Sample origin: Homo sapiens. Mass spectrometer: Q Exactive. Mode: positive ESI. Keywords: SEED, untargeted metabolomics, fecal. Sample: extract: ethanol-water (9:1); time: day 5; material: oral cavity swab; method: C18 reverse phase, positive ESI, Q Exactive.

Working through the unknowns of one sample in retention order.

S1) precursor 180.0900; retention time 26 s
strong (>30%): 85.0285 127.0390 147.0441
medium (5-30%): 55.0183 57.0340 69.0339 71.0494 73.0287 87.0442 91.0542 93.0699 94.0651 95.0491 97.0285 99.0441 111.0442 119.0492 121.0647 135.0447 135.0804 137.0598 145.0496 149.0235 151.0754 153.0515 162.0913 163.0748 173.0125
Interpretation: Low-mass fragments fit 57.0340 C3H5O+. Formula: undetermined. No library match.

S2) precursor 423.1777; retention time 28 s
strong (>30%): 179.0703 [C10H11O3+] 212.0919 [C10H14NO4+]
medium (5-30%): 85.0285 [C4H5O2+] 87.0442 [C4H7O2+] 126.0551 [C6H8NO2+] 139.0390 [C7H7O3+] 180.0738 197.0806 [C10H13O4+] 213.0956 225.0758 [C11H13O5+] 243.0865 [C11H15O6+]
weak (<5%): 69.0338 97.0285 [C5H5O2+] 115.0391 [C5H7O3+] 118.0861 123.0440 [C7H7O2+] 155.0707 165.0539 [C9H9O3+] 167.0707 [C9H11O3+] 177.0554 180.9896 181.0492 183.0658 198.0853 207.0656 [C11H11O4+] 209.0808 222.0739 226.0795
Interpretation: Ion formula probably C20H27N2O8+.

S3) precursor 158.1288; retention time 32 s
strong (>30%): 70.0654 [C4H8N+ (C3H8N2O lost)]
medium (5-30%): 71.0494 [C4H7O+ (C3H9N3 lost)] 97.0284 97.0648 [C6H9O+ (CH7N3 lost)] 99.0440 111.0804 112.0869 [C5H10N3+ (C2H6O lost)]
weak (<5%): 55.0183 55.9349 67.0545 69.0337 69.0702 [C5H9+ (C2H7N3O lost)] 71.0687 83.0492 93.0699 95.0491 95.0855 98.0317 98.0600 111.0441 113.0596 115.0753 125.0024 128.9506 139.0389 139.0753 140.0700 141.0909
Interpretation: Ion formula probably C7H16N3O+. This ion alone may not settle the call.

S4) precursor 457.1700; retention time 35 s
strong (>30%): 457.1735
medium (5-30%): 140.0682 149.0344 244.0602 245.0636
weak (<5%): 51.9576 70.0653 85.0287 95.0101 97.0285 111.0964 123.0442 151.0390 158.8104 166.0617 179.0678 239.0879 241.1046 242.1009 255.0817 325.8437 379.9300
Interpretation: Low-mass fragments fit 85.0287 C4H5O2+, 70.0653 C4H8N+. Formula: undetermined. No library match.

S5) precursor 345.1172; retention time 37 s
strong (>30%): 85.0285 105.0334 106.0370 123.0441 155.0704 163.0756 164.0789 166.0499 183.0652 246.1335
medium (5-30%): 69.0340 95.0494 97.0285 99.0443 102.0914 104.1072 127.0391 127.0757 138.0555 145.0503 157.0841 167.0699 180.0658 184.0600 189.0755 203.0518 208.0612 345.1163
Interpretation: Neutral losses: C6H10O5 to 183.0652. Low-mass fragments fit 138.0555 C7H8NO2+, 104.1072 C5H14NO+, 85.0285 C4H5O2+, 69.0340 C4H5O+. Often a marker: 104.1072 (choline); isomers are possible. Formula: undetermined. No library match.

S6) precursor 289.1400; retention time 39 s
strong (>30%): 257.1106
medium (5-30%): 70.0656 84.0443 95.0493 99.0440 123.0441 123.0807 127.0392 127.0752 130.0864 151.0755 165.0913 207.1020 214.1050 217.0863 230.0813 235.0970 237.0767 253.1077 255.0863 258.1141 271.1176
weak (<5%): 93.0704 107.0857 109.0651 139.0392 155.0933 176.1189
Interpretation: Low-mass fragments fit 84.0443 C4H6NO+, 70.0656 C4H8N+. Formula: undetermined. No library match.

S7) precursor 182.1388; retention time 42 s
strong (>30%): 59.0496 [C3H7O+] 89.0597 [C4H9O2+ (C3H11NO2 lost)] 95.0491 [C6H7O+ (CH13NO3 lost)] 103.0753 [C5H11O2+ (C2H9NO2 lost)]
medium (5-30%): 71.0494 [C4H7O+] 93.0699 [C7H9+ (H11NO4 lost)] 95.0855 97.0648 [C6H9O+ (CH11NO3 lost)] 99.0440 [C5H7O2+ (C2H13NO2 lost)] 104.0786 107.0855 109.0648 113.9636 121.0647 123.0440 123.0804 125.0597 133.0859 [C6H13O3+ (CH7NO lost)] 135.0804 137.0597 137.0960 139.0753 163.0753 165.0910 165.1122 [C7H17O4+ (NH3 lost)]
weak (<5%): 81.0700 [C6H9+] 111.0442 147.0805
Interpretation: [M+NH4]+ of C7H16O4; best candidate, uncertain: Triethylene glycol monomethyl ether, COCCOCCOCCO.
Ranked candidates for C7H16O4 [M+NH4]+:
  Triethylene glycol monomethyl ether, COCCOCCOCCO (0.62)
  other (0.38)

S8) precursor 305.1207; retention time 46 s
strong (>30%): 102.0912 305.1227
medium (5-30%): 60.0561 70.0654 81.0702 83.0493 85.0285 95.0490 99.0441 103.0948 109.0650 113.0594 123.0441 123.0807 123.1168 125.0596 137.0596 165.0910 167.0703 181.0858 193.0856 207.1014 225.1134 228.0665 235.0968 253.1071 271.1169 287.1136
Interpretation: Low-mass fragments fit 123.1168 C9H15+, 85.0285 C4H5O2+, 81.0702 C6H9+, 70.0654 C4H8N+. Often a marker: 70.0654 (proline immonium); isomers are possible. Formula: undetermined. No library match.

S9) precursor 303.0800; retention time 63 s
strong (>30%): 123.0440 151.0391
medium (5-30%): 85.0285 [C4H5O2+] 89.0233 [C3H5O3+] 95.0489 [C6H7O+] 99.0443 [C5H7O2+] 104.1070 109.0647 114.0913 125.0597 137.0597 139.0390 140.0704 [C7H10NO2+] 147.0442 152.0423 153.0548 155.0702 163.0396 165.0549 181.0494 182.0814 193.0494 [C9H6N4Na+] 207.0651 236.0600 249.1115 251.0913 259.0604 269.1015
Interpretation: Ion formula probably C10H12N6NaO4+. This ion alone may not settle the call.

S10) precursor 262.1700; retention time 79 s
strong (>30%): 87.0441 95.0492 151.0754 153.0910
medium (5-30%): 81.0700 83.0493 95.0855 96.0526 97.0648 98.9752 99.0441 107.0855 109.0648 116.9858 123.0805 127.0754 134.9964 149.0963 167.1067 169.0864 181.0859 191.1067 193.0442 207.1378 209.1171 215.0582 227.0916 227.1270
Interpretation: Low-mass fragments fit 95.0855 C7H11+, 81.0700 C6H9+. Formula: undetermined. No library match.

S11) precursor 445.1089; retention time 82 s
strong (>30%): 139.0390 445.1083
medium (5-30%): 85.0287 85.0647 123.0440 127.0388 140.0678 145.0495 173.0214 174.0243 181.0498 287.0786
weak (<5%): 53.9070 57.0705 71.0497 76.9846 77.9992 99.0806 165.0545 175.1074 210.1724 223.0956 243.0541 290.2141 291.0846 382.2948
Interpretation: Low-mass fragments fit 85.0287 C4H5O2+, 71.0497 C4H7O+, 57.0705 C4H9+. Formula: undetermined. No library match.

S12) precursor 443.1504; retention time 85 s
strong (>30%): 173.0210 [C8H6NaO3+] 443.1520 [precursor]
medium (5-30%): 123.0441 [C7H7O2+] 139.0390 [C7H7O3+] 181.0495 [C9H9O4+] 185.0422 [C6H10NaO5+] 206.0547 [C9H11NaO4+•] 243.1203 [C10H20NaO5+] 259.0783 [C9H16NaO7+]
weak (<5%): 95.0102 [C3H4NaO2+] 113.0212 [C3H6NaO3+] 127.0390 [C6H7O3+] 140.0679 147.0435 [C9H7O2+] 149.0595 [C9H9O2+] 161.0206 [C7H6NaO3+] 165.0546 [C9H9O3+] 174.0242 182.0526 201.0363 207.0603 223.0945 [C10H16NaO4+] 249.0726 265.1439 291.0854 293.0621 [C12H14NaO7+] 412.1346 413.1419 [C17H26NaO10+ (CH2O lost)]
Interpretation: Ion C18H28NaO11+, likely [M+Na]+ of C18H28O11; structure open.

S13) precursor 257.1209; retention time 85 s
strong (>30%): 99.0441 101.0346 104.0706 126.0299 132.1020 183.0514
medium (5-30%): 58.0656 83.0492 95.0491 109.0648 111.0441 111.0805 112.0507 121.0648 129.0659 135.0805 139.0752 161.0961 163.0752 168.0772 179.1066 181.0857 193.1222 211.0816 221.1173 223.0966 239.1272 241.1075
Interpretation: Low-mass fragments fit 104.0706 C4H10NO2+, 58.0656 C3H8N+. Formula: undetermined. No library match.

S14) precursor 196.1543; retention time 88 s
strong (>30%): 73.0650 [C4H9O+] 89.0597 [C4H9O2+] 117.0910 [C6H13O2+ (C2H9NO2 lost)] 133.0859 [C6H13O3+ (C2H9NO lost)] 179.1278 [C8H19O4+ (NH3 lost)]
medium (5-30%): 71.0494 [C4H7O+] 91.0753 [C4H11O2+] 93.0699 [C7H9+] 95.0491 [C6H7O+] 99.0440 [C5H7O2+ (C3H15NO2 lost)] 105.0699 107.0491 107.0854 [C8H11+ (H11NO4 lost)] 109.0647 118.0943 119.0855 121.0647 123.0803 133.1009 135.0802 137.0598 137.0961 149.0961 151.0391 151.0754 151.1117 161.0961 179.1067
Interpretation: Likely 2-[2-(2-Ethoxyethoxy)ethoxy]ethanol, CCOCCOCCOCCO (C8H18O4, [M+NH4]+).
Ranked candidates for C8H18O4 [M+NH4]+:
  2-[2-(2-Ethoxyethoxy)ethoxy]ethanol, CCOCCOCCOCCO (0.80)
  other (0.20)

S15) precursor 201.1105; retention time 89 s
strong (>30%): 99.0440 [C5H7O2+] 165.0910 [C10H13O2+ (2 H2O lost)] 183.1016 [C10H15O3+ (H2O lost)] 201.1097 [precursor]
medium (5-30%): 62.0604 71.0494 [C4H7O+] 81.0700 [C6H9+] 93.0699 [C7H9+] 95.0491 [C6H7O+] 95.0855 [C7H11+] 97.0648 [C6H9O+] 100.0473 109.1012 [C8H13+ (C2H4O4 lost)] 119.0855 [C9H11+ (CH6O4 lost)] 123.0804 125.0597 [C7H9O2+ (C3H8O2 lost)] 127.0753 [C7H11O2+ (C3H6O2 lost)] 137.0961 [C9H13O+ (CH2O2 + H2O lost)] 141.0910 [C8H13O2+ (C2H4O2 lost)] 147.0804 [C10H11O+ (3 H2O lost)] 155.1066 [C9H15O2+ (CH2O2 lost)] 169.0131 184.1049
weak (<5%): 67.0546 85.0649 109.0648 156.1102 166.0945
Interpretation: Ion formula probably C10H17O4+. A better scan would help confirm this.
Ranked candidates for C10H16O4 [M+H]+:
  6,9-dioxo-decanoic acid, CC(=O)CCC(=O)CCCCC(=O)O (0.24)
  other (0.76)

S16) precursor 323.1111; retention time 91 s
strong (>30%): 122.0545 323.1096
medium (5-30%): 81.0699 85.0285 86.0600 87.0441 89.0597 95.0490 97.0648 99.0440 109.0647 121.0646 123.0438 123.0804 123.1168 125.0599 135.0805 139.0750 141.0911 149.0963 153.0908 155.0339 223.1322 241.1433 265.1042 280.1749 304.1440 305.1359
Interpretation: Low-mass fragments fit 123.1168 C9H15+, 89.0597 C4H9O2+, 87.0441 C4H7O2+, 86.0600 C4H8NO+, 85.0285 C4H5O2+, 81.0699 C6H9+. Formula: undetermined. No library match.

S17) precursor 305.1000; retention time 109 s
strong (>30%): 101.0597 [C5H9O2+] 137.0596 [C8H9O2+] 139.0389 [C7H7O3+] 149.0961 [C10H13O+] 207.1379 225.1485 243.1588
medium (5-30%): 71.0494 [C4H7O+] 85.0285 [C4H5O2+] 95.0491 [C6H7O+] 99.0440 [C5H7O2+] 109.0647 [C7H9O+] 119.0855 [C9H11+] 121.1011 123.0803 125.0960 141.0908 [C8H13O2+] 143.1066 [C8H15O2+] 147.0441 [C9H7O2+] 151.0389 [C8H7O3+] 153.0910 [C9H13O2+] 158.0600 167.1067 [C10H15O2+] 179.0702 [C10H11O3+] 189.1274 241.1430 251.1279 269.1380
Interpretation: Ion formula probably C14H18NaO6+. This ion alone may not settle the call.

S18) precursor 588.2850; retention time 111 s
strong (>30%): 167.0703 [C9H11O3+] 181.0495 [C9H9O4+] 181.1222 [C11H17O2+] 189.0908 [C12H13O2+] 207.1015 [C12H15O3+] 209.1171 [C12H17O3+] 227.1277 [C12H19O4+] 245.1380 [C12H21O5+] 263.1488 [C12H23O6+]
medium (5-30%): 71.0495 [C4H7O+] 85.0284 [C4H5O2+] 121.1011 137.0597 [C8H9O2+] 149.0601 [C9H9O2+] 151.0391 [C8H7O3+] 161.0597 [C10H9O2+] 163.0754 [C10H11O2+] 163.1117 [C11H15O+] 168.0735 177.0543 [C10H9O3+] 181.0861 [C10H13O3+] 191.0704 [C11H11O3+] 191.1065 [C12H15O2+] 209.0812 [C11H13O4+] 227.0933 [C14H13NO2+•] 228.1304 361.1647 447.3476
Interpretation: Composition C24H46NO15+; not identified further. A better scan would help confirm this.

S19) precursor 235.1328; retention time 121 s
strong (>30%): 87.0441 [C4H7O2+] 121.0649 [C8H9O+] 150.1277 175.1117 [C12H15O+ (C2H4O2 lost)] 217.1228 [C14H17O2+ (H2O lost)] 235.1315 [precursor]
medium (5-30%): 81.0701 [C6H9+] 93.0699 [C7H9+] 95.0492 [C6H7O+] 97.0648 [C6H9O+] 99.0441 [C5H7O2+] 105.0700 [C8H9+] 107.0855 [C8H11+] 109.0648 [C7H9O+] 119.0856 [C9H11+] 123.0804 135.0804 147.1169 [C11H15+ (C3H4O3 lost)] 155.0704 [C8H11O3+ (C6H8 lost)] 157.1010 [C12H13+ (C2H6O3 lost)] 166.0867 171.1167 [C13H15+ (CH2O2 + H2O lost)] 173.0809 177.0911 [C11H13O2+ (C3H6O lost)] 189.1273 [C13H17O+ (CH2O2 lost)] 199.1117 [C14H15O+ (2 H2O lost)] 217.1064 218.1540
Interpretation: Composition C14H19O3+; not identified further.
